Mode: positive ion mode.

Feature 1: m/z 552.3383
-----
89.058 -> 212 = C4H9O2+ from *CCOCCO
93.068 -> 149 = C7H9+
121.063 -> 1000 = C8H9O+ from *CCOc1ccccc1
122.066 -> 110
133.083 -> 267 = C6H13O3+ from *CCOCCOCCO
134.088 -> 67
135.079 -> 53 = C9H11O+
165.090 -> 537 = C10H13O2+ from *CCOCCOc1ccccc1
177.110 -> 137 = C8H17O4+ from *CCOCCOCCOCCO
209.117 -> 196 = C12H17O3+ from *CCOCCOCCOc1ccccc1
-----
[M+NH4]+ of C26H46O11, probably OCCOCCOCCOCCOCCOCCOCCOCCOCCOCCOc1ccccc1. Likely class: Phenol ethers. Eluted at 269 s.
Chance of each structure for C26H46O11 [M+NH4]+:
OCCOCCOCCOCCOCCOCCOCCOCCOCCOCCOc1ccccc1 (0.72)
not listed (0.28)

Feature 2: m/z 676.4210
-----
89.061 -> 30
121.066 -> 18
133.087 -> 60
144.078 -> 24 = C10H10N+
165.093 -> 21
166.093 -> 20
177.115 -> 37
233.195 -> 42
277.221 -> 33
407.215 -> 24 = C26H31O4+
451.242 -> 24 = C28H35O5+
495.268 -> 19 = C30H39O6+ (C11H19NO lost)
673.411 -> 17
676.419 -> 1000 = precursor
-----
Tentative composition C41H58NO7+. This ion alone may not settle the call. Eluted at 392 s.

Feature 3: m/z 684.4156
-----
89.058 -> 184 = C4H9O2+
121.063 -> 1000 = C8H9O+
122.068 -> 82
133.084 -> 335 = C6H13O3+
147.078 -> 148 = C10H11O+
163.112 -> 81 = C11H15O+
165.089 -> 754 = C10H13O2+
177.108 -> 233 = C8H17O4+
209.114 -> 115 = C12H17O3+
210.116 -> 69
221.137 -> 92 = C10H21O5+
253.144 -> 65
667.387 -> 165 = C32H59O14+ (NH3 lost)
684.418 -> 108
-----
Tentatively OCCOCCOCCOCCOCCOCCOCCOCCOCCOCCOCCOCCOCCOc1ccccc1 (C32H58O14, [M+NH4]+). Likely class: Phenol ethers. Eluted at 277 s.
Chance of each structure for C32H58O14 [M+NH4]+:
OCCOCCOCCOCCOCCOCCOCCOCCOCCOCCOCCOCCOCCOc1ccccc1 (0.57)
not listed (0.43)

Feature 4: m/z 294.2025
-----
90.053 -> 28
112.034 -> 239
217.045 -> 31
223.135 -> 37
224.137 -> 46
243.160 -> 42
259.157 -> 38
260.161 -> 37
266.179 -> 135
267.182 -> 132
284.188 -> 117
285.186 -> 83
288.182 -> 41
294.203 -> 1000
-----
Likely N-Dodecanoyl-N-methylglycine, CCCCCCCCCCCC(=O)N(C)CC(=O)O or a close isomer (C15H29NO3, [M+Na]+). Eluted at 374 s.

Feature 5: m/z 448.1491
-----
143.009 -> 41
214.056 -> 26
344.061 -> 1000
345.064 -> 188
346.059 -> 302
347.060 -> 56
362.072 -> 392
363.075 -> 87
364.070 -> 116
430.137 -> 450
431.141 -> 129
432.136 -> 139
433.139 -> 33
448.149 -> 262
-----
Mass differences fit H2O to 430.137. Formula candidates: C24H22N3O6+ (83% of fragment height); C19H27N3NaO6S+ (90% of fragment height). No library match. Eluted at 368 s.

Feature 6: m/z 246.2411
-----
70.065 -> 54 = C4H8N+ (C10H24O2 lost)
88.073 -> 77 = C4H10NO+ (C10H22O lost)
102.090 -> 67 = C5H12NO+ (C9H20O lost)
106.085 -> 109 = C4H12NO2+ (C10H20 lost)
202.219 -> 65
228.233 -> 198
246.241 -> 1000 = precursor
-----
The ion is C14H32NO2+. Eluted at 268 s.
Chance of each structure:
2-[decyl(2-hydroxyethyl)amino]ethanol, CCCCCCCCCCN(CCO)CCO as [M+H]+ (0.43)
Myristic acid, CCCCCCCCCCCCCC(=O)O as [M+NH4]+ (0.12)
not listed (0.45)

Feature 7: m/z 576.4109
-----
89.058 -> 542 = C4H9O2+
121.063 -> 385 = C8H9O+
133.084 -> 997 = C6H13O3+
147.079 -> 221 = C10H11O+
149.094 -> 241 = C10H13O+
165.089 -> 434 = C10H13O2+
177.111 -> 360 = C8H17O4+
233.189 -> 747 = C16H25O+
277.214 -> 1000 = C18H29O2+
278.218 -> 259
321.242 -> 182
447.258 -> 224 = C22H39O9+ (C8H19N lost)
559.383 -> 260 = C30H55O9+ (NH3 lost)
560.385 -> 163
-----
C30H58NO9+; most likely C30H54O9 as [M+NH4]+. No structure assigned. A better scan would help confirm this. Eluted at 405 s.
Chance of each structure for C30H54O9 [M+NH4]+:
Anapoe-X-114, CC(C)(C)CC(C)(C)c1ccc(OCCOCCOCCOCCOCCOCCOCCOCCO)cc1 (0.43)
CCCCCCCCc1ccc(OCCOCCOCCOCCOCCOCCOCCOCCO)cc1 (0.09)
not listed (0.48)

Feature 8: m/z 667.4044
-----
121.063 -> 7 = C8H9O+
133.084 -> 7 = C6H13O3+
233.187 -> 9
234.200 -> 6
664.469 -> 6
667.403 -> 1000 = precursor
-----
[M+Na]+ of C34H60O11; a weak lead is CCCCCCCCc1ccc(OCCOCCOCCOCCOCCOCCOCCOCCOCCOC(C)=O)cc1 or something close to it. This ion alone may not settle the call. Eluted at 427 s.

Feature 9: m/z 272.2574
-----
100.075 -> 218 = C5H10NO+ (C11H24O lost)
140.049 -> 34
254.246 -> 1000 = C16H32NO+ (H2O lost)
255.248 -> 183
272.255 -> 168 = precursor
-----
C16H34NO2+; most likely C16H33NO2 as [M+H]+. No structure assigned. Eluted at 316 s.
Chance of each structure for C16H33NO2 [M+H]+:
CCCCCCCCCCCCN1CCOC(O)C1 (in silico) (0.11)
not listed (0.89)

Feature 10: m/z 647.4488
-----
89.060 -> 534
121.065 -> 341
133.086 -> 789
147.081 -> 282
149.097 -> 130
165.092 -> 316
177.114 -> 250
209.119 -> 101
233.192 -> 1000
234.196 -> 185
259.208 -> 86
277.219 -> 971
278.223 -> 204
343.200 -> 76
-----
Tentative composition C36H64NaO8+. The call may need more than this one scan. Eluted at 397 s.

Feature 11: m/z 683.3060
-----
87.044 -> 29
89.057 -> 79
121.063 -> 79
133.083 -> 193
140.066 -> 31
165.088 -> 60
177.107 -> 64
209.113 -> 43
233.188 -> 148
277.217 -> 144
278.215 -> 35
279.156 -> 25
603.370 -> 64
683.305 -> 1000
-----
By mass alone: 89.057 C4H9O2+, 87.044 C4H7O2+. Formula: undetermined. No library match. Eluted at 374 s.

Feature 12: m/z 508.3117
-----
89.059 -> 222 = C4H9O2+ from *CCOCCO
91.051 -> 123
93.069 -> 92 = C7H9+
121.062 -> 1000 = C8H9O+ from *CCOc1ccccc1
122.067 -> 158
133.082 -> 315
147.076 -> 120
165.088 -> 525 = C10H13O2+ from *CCOCCOc1ccccc1
167.094 -> 106
177.110 -> 113 = C8H17O4+ from *CCOCCOCCOCCO
209.116 -> 105 = C12H17O3+ from *CCOCCOCCOc1ccccc1
443.171 -> 73
-----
[M+NH4]+ of C24H42O10, probably OCCOCCOCCOCCOCCOCCOCCOCCOCCOc1ccccc1. Likely class: Phenol ethers. Eluted at 265 s.
Chance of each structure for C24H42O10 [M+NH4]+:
OCCOCCOCCOCCOCCOCCOCCOCCOCCOc1ccccc1 (0.75)
not listed (0.25)

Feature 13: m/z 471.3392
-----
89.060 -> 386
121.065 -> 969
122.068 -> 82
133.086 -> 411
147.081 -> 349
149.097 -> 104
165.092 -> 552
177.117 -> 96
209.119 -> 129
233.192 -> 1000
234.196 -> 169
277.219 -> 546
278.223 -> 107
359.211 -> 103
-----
By mass alone: 89.060 C4H9O2+. Formula: undetermined. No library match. Eluted at 397 s.

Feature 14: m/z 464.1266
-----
202.049 -> 46
214.047 -> 54
270.136 -> 26
360.042 -> 1000 = C18H12ClFNO4+ (C5H12O2 lost)
361.045 -> 198
362.040 -> 282 = C17H13ClNO6+ (C6H11F lost)
363.045 -> 38
378.053 -> 443 = C18H14ClFNO5+ (C5H10O lost)
379.056 -> 88
380.050 -> 122
446.115 -> 529 = C23H22ClFNO5+ (H2O lost)
447.117 -> 148
448.114 -> 150
464.126 -> 333 = precursor
-----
[M+H]+ of C23H23ClFNO6; a weak lead is COc1cc2c(cc1C(O)c1cccc(Cl)c1F)c(=O)c(C(=O)O)cn2C(CO)C(C)C or something close to it. Eluted at 324 s.
Chance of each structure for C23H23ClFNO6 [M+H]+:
COc1cc2c(cc1C(O)c1cccc(Cl)c1F)c(=O)c(C(=O)O)cn2C(CO)C(C)C (0.30)
COc1cc2c(cc1Cc1ccc(O)c(Cl)c1F)c(=O)c(C(=O)O)cn2C(CO)C(C)C (0.22)
COc1cc2c(cc1Cc1cccc(Cl)c1F)c(O)c(C(=O)O)c(=O)n2C(CO)C(C)C (0.04)
not listed (0.44)

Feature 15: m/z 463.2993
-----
71.085 -> 7 = C5H11+
112.047 -> 8
121.063 -> 7
155.062 -> 9
199.091 -> 10 = C8H16NaO4+
287.146 -> 8
337.162 -> 31 = C16H26NaO6+ (C9H18 lost)
460.778 -> 7
463.302 -> 1000 = precursor
-----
Tentative composition C25H44NaO6+. A better scan would help confirm this. Eluted at 416 s.

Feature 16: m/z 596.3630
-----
89.056 -> 216
93.061 -> 73
119.047 -> 66 = C8H7O+
121.063 -> 1000 = C8H9O+ from *CCOc1ccccc1
122.065 -> 72
123.068 -> 68
133.084 -> 192 = C6H13O3+ from *CCOCCOCCO
147.078 -> 128 = C10H11O+
165.089 -> 519 = C10H13O2+ from *CCOCCOc1ccccc1
166.091 -> 106
177.109 -> 110 = C8H17O4+ from *CCOCCOCCOCCO
209.114 -> 142 = C12H17O3+ from *CCOCCOCCOc1ccccc1
583.256 -> 98
-----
[M+NH4]+ of C28H50O12, probably OCCOCCOCCOCCOCCOCCOCCOCCOCCOCCOCCOc1ccccc1. Likely class: Phenol ethers. Eluted at 272 s.
Chance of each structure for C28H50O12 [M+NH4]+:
OCCOCCOCCOCCOCCOCCOCCOCCOCCOCCOCCOc1ccccc1 (0.74)
not listed (0.26)

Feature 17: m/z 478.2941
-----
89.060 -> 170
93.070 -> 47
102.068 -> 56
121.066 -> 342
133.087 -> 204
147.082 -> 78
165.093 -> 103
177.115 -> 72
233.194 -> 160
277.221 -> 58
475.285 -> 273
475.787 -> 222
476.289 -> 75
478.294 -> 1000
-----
By mass alone: 93.070 C7H9+, 89.060 C4H9O2+. Formula: undetermined. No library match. Eluted at 393 s.

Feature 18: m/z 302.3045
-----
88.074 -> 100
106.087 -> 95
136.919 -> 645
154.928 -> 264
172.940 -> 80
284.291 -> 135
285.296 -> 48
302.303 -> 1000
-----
The ion is C18H40NO2+. A better scan would help confirm this. Eluted at 348 s.

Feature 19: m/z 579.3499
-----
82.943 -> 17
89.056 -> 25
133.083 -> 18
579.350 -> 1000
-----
The ion is C30H52NaO9+. This ion alone may not settle the call. Eluted at 431 s.

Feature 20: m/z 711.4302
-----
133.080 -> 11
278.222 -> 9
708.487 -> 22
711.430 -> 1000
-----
Tentative composition C36H64NaO12+. This ion alone may not settle the call. Eluted at 426 s.

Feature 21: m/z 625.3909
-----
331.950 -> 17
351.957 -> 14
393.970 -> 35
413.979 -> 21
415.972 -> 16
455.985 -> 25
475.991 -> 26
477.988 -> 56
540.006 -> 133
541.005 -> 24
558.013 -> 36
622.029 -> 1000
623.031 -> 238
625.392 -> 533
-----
The ion is C32H58NaO10+. This ion alone may not settle the call. Some main peaks are unassigned, so the spectrum may be mixed. Eluted at 409 s.

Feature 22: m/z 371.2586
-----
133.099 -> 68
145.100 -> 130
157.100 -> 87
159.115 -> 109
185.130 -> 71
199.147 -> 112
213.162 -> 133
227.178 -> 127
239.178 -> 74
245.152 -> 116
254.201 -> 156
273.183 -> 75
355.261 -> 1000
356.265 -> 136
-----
The ion is C24H35O3+. Eluted at 308 s.

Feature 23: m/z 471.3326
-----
89.058 -> 280
93.069 -> 83 = C7H9+
121.063 -> 990 = C8H9O+
122.066 -> 106
133.085 -> 385
147.079 -> 320 = C10H11O+
163.111 -> 78 = C11H15O+
165.089 -> 437 = C10H13O2+
177.115 -> 113
209.117 -> 109 = C12H17O3+
233.189 -> 1000 = C16H25O+
234.192 -> 140
277.215 -> 451 = C18H29O2+ (C8H18O5 lost)
278.217 -> 94
-----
Tentatively CC(C)(C)CC(C)(C)c1ccc(OCCOCCOCCOCCOCCOCCO)cc1 (C26H46O7, [M+H]+). Likely class: Benzene and substituted derivatives. A better scan would help confirm this. Eluted at 398 s.
Chance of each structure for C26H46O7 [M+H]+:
CC(C)(C)CC(C)(C)c1ccc(OCCOCCOCCOCCOCCOCCO)cc1 (0.55)
not listed (0.45)

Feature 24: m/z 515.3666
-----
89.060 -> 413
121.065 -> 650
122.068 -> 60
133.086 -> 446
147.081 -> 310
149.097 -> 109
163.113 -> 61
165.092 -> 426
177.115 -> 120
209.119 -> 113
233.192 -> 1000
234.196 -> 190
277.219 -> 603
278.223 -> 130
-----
By mass alone: 89.060 C4H9O2+. Formula: undetermined. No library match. Eluted at 396 s.

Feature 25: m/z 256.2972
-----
71.083 -> 38 = C5H11+ (C12H27N lost)
144.172 -> 381 = C9H22N+ (C8H16 lost)
158.925 -> 36
229.042 -> 44
256.297 -> 1000 = precursor
-----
The ion is C17H38N+. A better scan would help confirm this. Eluted at 331 s.

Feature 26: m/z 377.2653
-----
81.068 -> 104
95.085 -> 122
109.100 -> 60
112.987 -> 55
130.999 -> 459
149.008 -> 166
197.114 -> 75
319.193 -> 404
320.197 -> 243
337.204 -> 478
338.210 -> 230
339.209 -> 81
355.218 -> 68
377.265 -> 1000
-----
The ion is C21H38NaO4+. This ion alone may not settle the call. Some main peaks are unassigned, so the spectrum may be mixed. Eluted at 448 s.

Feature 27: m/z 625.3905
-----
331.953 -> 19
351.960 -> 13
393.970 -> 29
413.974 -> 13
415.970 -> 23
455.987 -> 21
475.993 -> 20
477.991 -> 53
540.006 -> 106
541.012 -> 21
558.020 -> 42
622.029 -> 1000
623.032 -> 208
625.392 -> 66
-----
Tentative composition C32H58NaO10+. This ion alone may not settle the call. Some main peaks are unassigned, so the spectrum may be mixed. Eluted at 445 s.

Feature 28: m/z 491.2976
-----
111.040 -> 14 = C4H8NaO2+
121.063 -> 13
379.172 -> 12 = C18H28NaO7+ (C8H16 lost)
491.297 -> 1000 = precursor
-----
C26H44NaO7+; most likely C26H44O7 as [M+Na]+. No structure assigned. A better scan would help confirm this. Eluted at 433 s.

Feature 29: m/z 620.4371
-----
89.058 -> 470 = C4H9O2+
121.063 -> 344 = C8H9O+
133.084 -> 953 = C6H13O3+
147.079 -> 236 = C10H11O+
149.094 -> 267 = C10H13O+
165.089 -> 441 = C10H13O2+
177.112 -> 378 = C8H17O4+
233.188 -> 382 = C16H25O+
277.213 -> 757 = C18H29O2+
475.995 -> 247
477.989 -> 393
540.006 -> 1000
558.016 -> 314
603.410 -> 391 = C32H59O10+ (NH3 lost)
-----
The ion is C32H62NO10+. Likely class: Benzene and substituted derivatives. Eluted at 403 s.

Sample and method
Organism: Homo sapiens
Instrument: maXis
Preparation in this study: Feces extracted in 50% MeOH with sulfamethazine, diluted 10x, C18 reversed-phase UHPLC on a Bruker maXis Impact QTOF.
Extract: 50% methanol
Treatment: no buffer
Method: C18 RP-UHPLC, Bruker maXis Impact
Clinical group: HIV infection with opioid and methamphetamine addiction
Material: feces
Study: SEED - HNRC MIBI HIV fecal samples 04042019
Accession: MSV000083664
